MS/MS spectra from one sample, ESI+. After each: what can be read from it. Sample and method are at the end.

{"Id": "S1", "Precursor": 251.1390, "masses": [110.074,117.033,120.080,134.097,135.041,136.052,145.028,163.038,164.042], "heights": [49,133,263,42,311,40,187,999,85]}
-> [M+H]+ of C13H18N2O3, probably Caffeoyl putrescin, NCCCCNC(=O)C=Cc1ccc(O)c(O)c1. (p = 0.85). It comes off at 0.8 min.
Peak assignments: 163.038 C9H7O3+ caffeoyl acylium; 134.097 C9H12N+; 120.080 C8H10N+; 117.033 C8H5O+
Chance of each structure for C13H18N2O3 [M+H]+: Caffeoyl putrescin, NCCCCNC(=O)C=Cc1ccc(O)c(O)c1, p=0.85; not listed, p=0.15

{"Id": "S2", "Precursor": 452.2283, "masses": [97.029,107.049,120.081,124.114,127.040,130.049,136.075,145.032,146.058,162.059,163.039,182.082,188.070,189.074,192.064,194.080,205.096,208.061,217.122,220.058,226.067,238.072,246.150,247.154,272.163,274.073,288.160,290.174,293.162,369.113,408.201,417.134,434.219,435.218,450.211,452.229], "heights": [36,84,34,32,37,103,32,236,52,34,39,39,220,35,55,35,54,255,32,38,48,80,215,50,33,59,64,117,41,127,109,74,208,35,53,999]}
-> Neutral losses: C6H10O5 to 290.174. Fragments with one fitting formula: 130.049 C5H8NO3+, 120.081 C8H10N+, 107.049 C7H7O+. No formula scored well. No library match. It comes off at 1.0 min.

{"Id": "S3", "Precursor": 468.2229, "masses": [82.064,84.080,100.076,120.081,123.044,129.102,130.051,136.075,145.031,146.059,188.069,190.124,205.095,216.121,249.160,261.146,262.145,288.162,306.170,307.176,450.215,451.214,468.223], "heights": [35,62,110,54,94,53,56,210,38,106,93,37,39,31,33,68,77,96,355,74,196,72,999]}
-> Neutral losses: C6H10O5 to 306.170. Fragments with one fitting formula: 136.075 C8H10NO+, 129.102 C6H13N2O+, 123.044 C7H7O2+, 120.081 C8H10N+. Possible markers: 136.075 (tyrosine immonium), 120.081 (phenylalanine immonium). No formula scored well. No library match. It comes off at 1.0 min.

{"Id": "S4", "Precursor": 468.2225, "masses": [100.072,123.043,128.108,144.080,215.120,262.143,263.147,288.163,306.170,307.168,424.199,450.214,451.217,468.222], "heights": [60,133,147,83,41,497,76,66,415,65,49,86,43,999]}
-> Neutral losses: C6H10O5 to 306.170. Fragments with one fitting formula: 144.080 C10H10N+. No formula scored well. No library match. It comes off at 1.2 min.

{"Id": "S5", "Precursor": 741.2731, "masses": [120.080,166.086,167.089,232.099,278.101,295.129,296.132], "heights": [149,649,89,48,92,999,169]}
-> Fragments with one fitting formula: 166.086 C9H12NO2+, 120.080 C8H10N+. No formula scored well. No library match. It comes off at 1.5 min.

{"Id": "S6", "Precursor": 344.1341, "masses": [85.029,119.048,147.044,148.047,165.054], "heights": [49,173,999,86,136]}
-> [M+NH4]+ of C15H18O8; a weak lead is Coumaroyl Hexoside, O=C(C=Cc1ccc(O)cc1)OC1OC(CO)C(O)C(O)C1O or something close to it. (p = 0.55). It comes off at 1.8 min.
Peak assignments: 165.054 C9H9O3+; 147.044 C9H7O2+; 119.048 C8H7O+; 85.029 C4H5O2+
Chance of each structure for C15H18O8 [M+NH4]+: Coumaroyl Hexoside, O=C(C=Cc1ccc(O)cc1)OC1OC(CO)C(O)C(O)C1O, p=0.55; O=C(C=Cc1ccccc1O)OC1OC(CO)C(O)C(O)C1O, p=0.05; O=C(C=Cc1ccc(O)cc1)OCC1OC(O)C(O)C(O)C1O, p=0.04; O=C(O)C=Cc1ccc(OC2OC(CO)C(O)C(O)C2O)cc1, p=0.04; not listed, p=0.32

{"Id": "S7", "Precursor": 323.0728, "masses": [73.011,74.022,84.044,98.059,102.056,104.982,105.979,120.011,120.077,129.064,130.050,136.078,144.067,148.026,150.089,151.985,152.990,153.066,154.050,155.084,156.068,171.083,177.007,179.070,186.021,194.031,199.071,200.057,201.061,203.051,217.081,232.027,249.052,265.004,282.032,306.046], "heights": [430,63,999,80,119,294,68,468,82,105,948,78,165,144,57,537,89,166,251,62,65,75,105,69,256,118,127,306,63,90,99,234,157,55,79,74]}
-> [M+H]+ of C11H18N2O5S2; best candidate, uncertain: gamma-glutamyl-S-allylmercaptocysteine, C=CCSSCC(NC(=O)CCC(N)C(=O)O)C(=O)O. Class: Carboxylic acids and derivatives. (p = 0.67). It comes off at 2.4 min.
Peak assignments: 306.046 C11H16NO5S2+ (loss of NH3); 249.052 C8H13N2O5S+ (loss of C3H6S); 232.027 C8H10NO5S+ (loss of C3H9NS); 217.081 C8H13N2O5+; 200.057 C5H14NO5S+; 199.071 C8H11N2O4+; 186.021 C7H8NO3S+; 179.070 C10H11O3+; 171.083 C9H15OS+; 154.050 C7H8NO3+; 153.066 C7H9N2O2+; 148.026 C5H10NS2+; 144.067 C9H8N2+•; 136.078 C5H14NOS+; 130.050 C5H8NO3+; 120.011 C3H6NO2S+; 105.979 C2H4NS2+; 84.044 C4H6NO+; 73.011 C3H5S+
Chance of each structure for C11H18N2O5S2 [M+H]+: gamma-glutamyl-S-allylmercaptocysteine, C=CCSSCC(NC(=O)CCC(N)C(=O)O)C(=O)O, p=0.67; not listed, p=0.33

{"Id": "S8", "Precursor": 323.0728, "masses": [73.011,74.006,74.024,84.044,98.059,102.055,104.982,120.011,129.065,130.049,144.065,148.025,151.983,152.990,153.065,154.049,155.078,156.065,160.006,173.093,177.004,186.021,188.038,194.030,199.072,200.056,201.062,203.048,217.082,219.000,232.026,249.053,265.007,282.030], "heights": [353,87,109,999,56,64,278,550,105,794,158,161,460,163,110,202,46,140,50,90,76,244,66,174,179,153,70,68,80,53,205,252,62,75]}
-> [M+H]+ of C11H18N2O5S2; best candidate, uncertain: gamma-glutamyl-S-allylmercaptocysteine, C=CCSSCC(NC(=O)CCC(N)C(=O)O)C(=O)O. Class: Carboxylic acids and derivatives. (p = 0.68). It comes off at 2.4 min.
Peak assignments: 249.053 C8H13N2O5S+ (loss of C3H6S); 232.026 C8H10NO5S+ (loss of C3H9NS); 203.048 C7H11N2O3S+; 200.056 C9H14NS2+; 194.030 C6H12NO2S2+; 188.038 C7H10NO3S+; 186.021 C7H8NO3S+; 177.004 C6H9O2S2+; 160.006 C5H6NO3S+; 156.065 C7H10NO3+; 154.049 C7H8NO3+; 153.065 C7H9N2O2+; 151.983 C3H6NO2S2+; 148.025 C5H10NS2+; 144.065 C6H10NO3+; 130.049 C5H8NO3+; 129.065 C5H9N2O2+; 120.011 C3H6NO2S+; 102.055 C4H8NO2+; 84.044 C4H6NO+; 74.024 C2H4NO2+; 74.006 C2H4NS+; 73.011 C3H5S+
Chance of each structure for C11H18N2O5S2 [M+H]+: gamma-glutamyl-S-allylmercaptocysteine, C=CCSSCC(NC(=O)CCC(N)C(=O)O)C(=O)O, p=0.68; not listed, p=0.32

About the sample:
Source given for the study: food metagenome
MS platform: maXis
Preparation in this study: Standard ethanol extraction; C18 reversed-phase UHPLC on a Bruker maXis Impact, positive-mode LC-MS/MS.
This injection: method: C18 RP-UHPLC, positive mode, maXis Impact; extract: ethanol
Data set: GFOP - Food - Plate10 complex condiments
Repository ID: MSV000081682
